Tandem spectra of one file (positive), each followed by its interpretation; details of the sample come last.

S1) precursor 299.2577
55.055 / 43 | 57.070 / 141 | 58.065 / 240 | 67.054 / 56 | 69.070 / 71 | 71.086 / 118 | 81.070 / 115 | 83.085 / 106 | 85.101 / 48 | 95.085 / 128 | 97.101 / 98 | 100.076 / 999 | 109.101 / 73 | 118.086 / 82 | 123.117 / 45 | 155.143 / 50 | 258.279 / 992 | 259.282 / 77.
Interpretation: The ion is C18H35O3+. Some main peaks are unassigned, so the spectrum may be mixed. RT 6.2 min.

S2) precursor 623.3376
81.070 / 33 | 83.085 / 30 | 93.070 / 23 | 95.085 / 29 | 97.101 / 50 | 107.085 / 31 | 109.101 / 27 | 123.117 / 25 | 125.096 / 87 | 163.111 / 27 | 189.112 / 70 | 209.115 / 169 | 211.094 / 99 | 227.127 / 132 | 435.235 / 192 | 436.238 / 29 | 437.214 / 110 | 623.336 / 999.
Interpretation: Ion C31H52NaO11+, likely [M+Na]+ of C31H52O11; structure open. Estimated probability 0.81. RT 6.2 min.
Peak assignments: 623.336: C31H52NaO11+ precursor; 437.214: C21H34NaO8+ loss of C10H18O3; 435.235: C22H36NaO7+ loss of C9H16O4; 227.127: C12H19O4+; 211.094: C9H16NaO4+; 209.115: C10H18NaO3+; 189.112: C9H17O4+; 163.111: C11H15O+; 125.096: C8H13O+; 123.117: C9H15+; 109.101: C8H13+; 107.085: C8H11+; 97.101: C7H13+; 95.085: C7H11+; 93.070: C7H9+; 83.085: C6H11+; 81.070: C6H9+

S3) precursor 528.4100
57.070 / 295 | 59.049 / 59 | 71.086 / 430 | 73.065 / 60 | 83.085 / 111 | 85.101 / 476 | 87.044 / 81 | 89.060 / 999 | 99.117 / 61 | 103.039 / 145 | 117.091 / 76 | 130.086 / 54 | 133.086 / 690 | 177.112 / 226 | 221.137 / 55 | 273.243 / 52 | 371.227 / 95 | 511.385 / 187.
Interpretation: [M+NH4]+ of C26H54O9; a weak lead is CCCCCCCCCCOCCOCCOCCOCCOCCOCCOCCOCCO or something close to it. Class: Organooxygen compounds. Estimated probability 0.70. RT 6.2 min.
Structure candidates for C26H54O9 [M+NH4]+, most likely first: 0.70 CCCCCCCCCCOCCOCCOCCOCCOCCOCCOCCOCCO; 0.30 other
Peak assignments: 511.385: C26H55O9+ loss of NH3; 371.227: C16H35O9+ loss of C10H23N; 273.243: C16H33O3+; 221.137: C10H21O5+; 177.112: C8H17O4+; 133.086: C6H13O3+; 117.091: C6H13O2+; 103.039: C4H7O3+; 99.117: C7H15+; 89.060: C4H9O2+; 87.044: C4H7O2+; 85.101: C6H13+; 83.085: C6H11+; 73.065: C4H9O+; 71.086: C5H11+; 59.049: C3H7O+; 57.070: C4H9+

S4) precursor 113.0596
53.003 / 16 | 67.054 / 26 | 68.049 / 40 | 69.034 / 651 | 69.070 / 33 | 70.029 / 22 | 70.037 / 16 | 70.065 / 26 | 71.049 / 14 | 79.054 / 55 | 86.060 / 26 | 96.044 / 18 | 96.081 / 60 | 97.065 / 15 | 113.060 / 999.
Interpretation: Tentatively (Hydroxyethyl)methacrylate, C=C(C)C(=O)OCCO (C6H10O3, [M+H-H2O]+). Estimated probability 0.67. RT 6.2 min.
Structure candidates for C6H10O3 [M+H-H2O]+, most likely first: 0.67 (Hydroxyethyl)methacrylate, C=C(C)C(=O)OCCO; 0.33 other
Peak assignments: 113.060: C6H9O2+ precursor; 69.070: C5H9+ loss of CO2; 69.034: C4H5O+ loss of C2H4O

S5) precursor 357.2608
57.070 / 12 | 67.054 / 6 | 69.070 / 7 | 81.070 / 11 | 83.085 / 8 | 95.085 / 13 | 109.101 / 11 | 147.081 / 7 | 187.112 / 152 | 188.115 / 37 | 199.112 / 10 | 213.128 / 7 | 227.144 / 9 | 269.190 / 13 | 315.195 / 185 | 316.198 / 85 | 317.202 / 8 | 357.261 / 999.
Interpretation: The ion is C18H38NaO5+. This ion alone may not settle the call. RT 6.3 min.

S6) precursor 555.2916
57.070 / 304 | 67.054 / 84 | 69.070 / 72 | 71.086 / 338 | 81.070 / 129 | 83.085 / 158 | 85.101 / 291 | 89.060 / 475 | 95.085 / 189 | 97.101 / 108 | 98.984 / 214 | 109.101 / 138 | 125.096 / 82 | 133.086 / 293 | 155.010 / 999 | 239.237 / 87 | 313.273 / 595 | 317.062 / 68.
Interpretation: Ion formula probably C25H48O11P+. This ion alone may not settle the call. Estimated probability 0.65. RT 6.3 min.
Peak assignments: 317.062: C9H18O10P+; 313.273: C19H37O3+; 239.237: C16H31O+; 155.010: C3H8O5P+; 133.086: C6H13O3+; 125.096: C8H13O+; 109.101: C8H13+; 98.984: H4O4P+; 97.101: C7H13+; 95.085: C7H11+; 89.060: C4H9O2+; 85.101: C6H13+; 83.085: C6H11+; 81.070: C6H9+; 71.086: C5H11+; 69.070: C5H9+; 67.054: C5H7+; 57.070: C4H9+

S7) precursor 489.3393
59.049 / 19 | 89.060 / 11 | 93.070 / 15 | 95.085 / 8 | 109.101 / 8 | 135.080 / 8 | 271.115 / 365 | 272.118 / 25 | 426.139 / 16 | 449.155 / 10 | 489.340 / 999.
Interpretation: The ion is C24H50NaO8+. This ion alone may not settle the call. RT 6.3 min.

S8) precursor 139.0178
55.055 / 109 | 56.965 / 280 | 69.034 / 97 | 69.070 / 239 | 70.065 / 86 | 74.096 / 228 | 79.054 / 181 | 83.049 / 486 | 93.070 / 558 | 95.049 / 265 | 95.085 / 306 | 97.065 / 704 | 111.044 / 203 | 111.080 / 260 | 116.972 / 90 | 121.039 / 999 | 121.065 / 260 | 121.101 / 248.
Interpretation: Small ions: 55.055 C4H7+. Formula: undetermined. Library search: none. RT 6.3 min.

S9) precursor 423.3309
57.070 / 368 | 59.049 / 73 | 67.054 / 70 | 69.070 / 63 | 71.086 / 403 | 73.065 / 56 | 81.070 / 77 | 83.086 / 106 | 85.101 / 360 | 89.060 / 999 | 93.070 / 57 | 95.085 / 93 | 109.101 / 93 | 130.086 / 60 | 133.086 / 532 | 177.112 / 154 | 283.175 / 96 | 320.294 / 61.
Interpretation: [M+H]+ of C22H46O7; a weak lead is CCCCCCCCCCOCCOCCOCCOCCOCCOCCO or something close to it. Estimated probability 0.57. RT 6.3 min.
Structure candidates for C22H46O7 [M+H]+, most likely first: 0.57 CCCCCCCCCCOCCOCCOCCOCCOCCOCCO; 0.43 other
Peak assignments: 283.175: C12H27O7+ loss of C10H20; 177.112: C8H17O4+; 133.086: C6H13O3+; 109.101: C8H13+; 95.085: C7H11+; 93.070: C7H9+; 89.060: C4H9O2+; 85.101: C6H13+; 83.086: C6H11+; 81.070: C6H9+; 73.065: C4H9O+; 71.086: C5H11+; 69.070: C5H9+; 67.054: C5H7+; 59.049: C3H7O+; 57.070: C4H9+

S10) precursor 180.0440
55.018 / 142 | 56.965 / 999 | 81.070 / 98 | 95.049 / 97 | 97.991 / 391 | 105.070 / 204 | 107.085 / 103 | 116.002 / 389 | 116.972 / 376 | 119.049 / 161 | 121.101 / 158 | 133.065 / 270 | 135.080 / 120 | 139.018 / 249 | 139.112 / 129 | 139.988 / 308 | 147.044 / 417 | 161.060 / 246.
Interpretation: Small ions: 105.070 C8H9+, 55.018 C3H3O+. Formula: undetermined. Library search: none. RT 6.3 min.

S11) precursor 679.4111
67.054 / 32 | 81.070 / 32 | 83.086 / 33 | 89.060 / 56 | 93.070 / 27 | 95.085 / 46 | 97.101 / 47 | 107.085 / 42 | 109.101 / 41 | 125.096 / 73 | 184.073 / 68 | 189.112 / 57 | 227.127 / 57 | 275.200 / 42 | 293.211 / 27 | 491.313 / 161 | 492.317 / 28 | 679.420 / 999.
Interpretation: Small ions: 125.096 C8H13O+, 109.101 C8H13+, 107.085 C8H11+, 97.101 C7H13+, 95.085 C7H11+, 93.070 C7H9+, 89.060 C4H9O2+, 83.086 C6H11+, 81.070 C6H9+, 67.054 C5H7+. Often a marker: 89.060 (polyethylene glycol unit); isomers are possible. Formula: undetermined. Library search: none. RT 6.4 min.

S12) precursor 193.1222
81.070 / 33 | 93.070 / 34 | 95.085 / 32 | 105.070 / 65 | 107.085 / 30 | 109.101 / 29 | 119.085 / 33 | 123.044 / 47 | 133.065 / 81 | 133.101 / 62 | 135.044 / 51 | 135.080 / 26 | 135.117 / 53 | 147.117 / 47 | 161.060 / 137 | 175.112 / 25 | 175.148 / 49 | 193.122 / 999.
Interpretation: The ion is C12H17O2+. Estimated probability 1.00. RT 6.4 min.
Peak assignments: 193.122: C12H17O2+ precursor; 175.112: C12H15O+ loss of H2O; 147.117: C11H15+ loss of CH2O2; 135.117: C10H15+ loss of C2H2O2; 135.080: C9H11O+ loss of C3H6O; 135.044: C8H7O2+ loss of C4H10; 133.101: C10H13+ loss of C2H4O2; 133.065: C9H9O+ loss of C3H8O; 123.044: C7H7O2+ loss of C5H10; 119.085: C9H11+ loss of C3H6O2; 109.101: C8H13+ loss of C4H4O2; 107.085: C8H11+ loss of C4H6O2; 105.070: C8H9+ loss of C4H8O2; 95.085: C7H11+ loss of C5H6O2; 93.070: C7H9+ loss of C5H8O2; 81.070: C6H9+ loss of C6H8O2

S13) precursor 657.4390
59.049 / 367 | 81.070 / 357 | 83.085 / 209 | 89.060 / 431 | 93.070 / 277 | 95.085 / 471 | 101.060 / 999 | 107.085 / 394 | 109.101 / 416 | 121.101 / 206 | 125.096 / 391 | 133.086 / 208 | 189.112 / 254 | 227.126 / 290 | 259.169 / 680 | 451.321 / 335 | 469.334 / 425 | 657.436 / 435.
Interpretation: Small ions: 133.086 C6H13O3+, 125.096 C8H13O+, 121.101 C9H13+, 109.101 C8H13+, 107.085 C8H11+, 101.060 C5H9O2+, 95.085 C7H11+, 93.070 C7H9+, 89.060 C4H9O2+, 83.085 C6H11+, 81.070 C6H9+, 59.049 C3H7O+. Often a marker: 133.086 (polyethylene glycol unit), 89.060 (polyethylene glycol unit); isomers are possible. Formula: undetermined. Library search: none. RT 6.4 min.

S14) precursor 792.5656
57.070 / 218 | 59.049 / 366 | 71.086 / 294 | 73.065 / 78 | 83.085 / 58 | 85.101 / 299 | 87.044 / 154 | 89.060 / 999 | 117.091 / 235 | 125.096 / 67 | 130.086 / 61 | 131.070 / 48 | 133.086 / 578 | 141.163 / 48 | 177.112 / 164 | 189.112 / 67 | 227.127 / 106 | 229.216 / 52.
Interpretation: [M+NH4]+ of C38H78O15; a weak lead is CCCCCCCCCCOCCOCCOCCOCCOCCOCCOCCOCCOCCOCCOCCOCCOCCOCCO or something close to it. Estimated probability 0.69. RT 6.4 min.
Structure candidates for C38H78O15 [M+NH4]+, most likely first: 0.69 CCCCCCCCCCOCCOCCOCCOCCOCCOCCOCCOCCOCCOCCOCCOCCOCCOCCO; 0.31 other
Peak assignments: 229.216: C14H29O2+; 227.127: C12H19O4+; 189.112: C9H17O4+; 177.112: C8H17O4+; 141.163: C10H21+; 133.086: C6H13O3+; 131.070: C6H11O3+; 125.096: C8H13O+; 117.091: C6H13O2+; 89.060: C4H9O2+; 87.044: C4H7O2+; 85.101: C6H13+; 83.085: C6H11+; 73.065: C4H9O+; 71.086: C5H11+; 59.049: C3H7O+; 57.070: C4H9+

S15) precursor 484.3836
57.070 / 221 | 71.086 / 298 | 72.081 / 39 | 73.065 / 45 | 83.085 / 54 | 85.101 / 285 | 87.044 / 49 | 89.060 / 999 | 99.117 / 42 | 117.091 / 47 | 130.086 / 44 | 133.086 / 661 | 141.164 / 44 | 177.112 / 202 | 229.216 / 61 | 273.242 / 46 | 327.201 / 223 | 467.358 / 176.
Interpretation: [M+NH4]+ of C24H50O8; a weak lead is CCCCCCCCCCOCCOCCOCCOCCOCCOCCOCCO or something close to it. Estimated probability 0.67. RT 6.4 min.
Structure candidates for C24H50O8 [M+NH4]+, most likely first: 0.67 CCCCCCCCCCOCCOCCOCCOCCOCCOCCOCCO; 0.33 other
Peak assignments: 467.358: C24H51O8+ loss of NH3; 327.201: C14H31O8+ loss of C10H23N; 229.216: C14H29O2+; 177.112: C8H17O4+; 141.164: C10H21+; 133.086: C6H13O3+; 117.091: C6H13O2+; 99.117: C7H15+; 89.060: C4H9O2+; 87.044: C4H7O2+; 85.101: C6H13+; 83.085: C6H11+; 73.065: C4H9O+; 71.086: C5H11+; 57.070: C4H9+

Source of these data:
Source given for the study: built environment
Acquired on: Q Exactive
Run details: setting: teaching building; extract: 50% ethanol; material: metal surface swab; method: C18 positive ESI Q Exactive Plus; surface location: floor_addIfOfficeOrLab
Project: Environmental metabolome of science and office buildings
